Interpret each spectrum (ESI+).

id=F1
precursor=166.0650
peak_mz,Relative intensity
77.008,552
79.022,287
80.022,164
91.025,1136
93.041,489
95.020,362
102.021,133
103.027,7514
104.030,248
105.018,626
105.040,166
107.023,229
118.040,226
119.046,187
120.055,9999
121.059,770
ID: No annotation. Retention time: 2.7 min.

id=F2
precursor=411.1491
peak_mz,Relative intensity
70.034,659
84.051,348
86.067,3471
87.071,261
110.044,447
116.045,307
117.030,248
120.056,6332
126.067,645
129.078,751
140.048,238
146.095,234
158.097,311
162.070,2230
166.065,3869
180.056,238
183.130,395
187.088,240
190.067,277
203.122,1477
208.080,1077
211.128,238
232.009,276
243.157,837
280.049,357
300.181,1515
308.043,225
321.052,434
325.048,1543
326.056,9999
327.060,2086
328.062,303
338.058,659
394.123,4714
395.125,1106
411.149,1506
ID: Mass differences fit NH3 to 394.123. Low-mass fragments fit 120.056 C6H6N3+. Retention time: 2.7 min.

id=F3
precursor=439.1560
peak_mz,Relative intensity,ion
72.049,224,
97.048,502,
114.077,1527,
115.079,116,
182.073,265,
185.079,102,
230.063,224,
309.029,199,
310.061,104,
321.053,583,
322.057,121,
325.049,466,C14H9N6O2S+
326.056,4062,C14H10N6O2S+•
327.059,776,
328.063,106,
337.073,196,
338.057,1006,C15H10N6O2S+•
339.061,249,
362.095,152,
379.122,626,C20H19N4O2S+ (CH4N2O lost)
380.106,9999,C20H18N3O3S+ (CH5N3 lost)
381.109,2534,
382.112,365,
422.129,4497,C21H20N5O3S+ (NH3 lost)
423.132,1238,
424.135,219,
437.231,155,
439.156,3989,C21H23N6O3S+ precursor
ID: Best ion formula, uncertain: C21H23N6O3S+. Confidence 0.53. Retention time: 2.7 min.

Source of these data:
Organism: Boletopsis grisea group
Mass spectrometer: impact HD
Extract: methanol
Material: mushroom fruiting body tissue
Setting: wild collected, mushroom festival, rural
Title: Mount Pisgah Mushrooms 2019 Samples
Keywords: Mushrooms, Mount Pisgah
Repository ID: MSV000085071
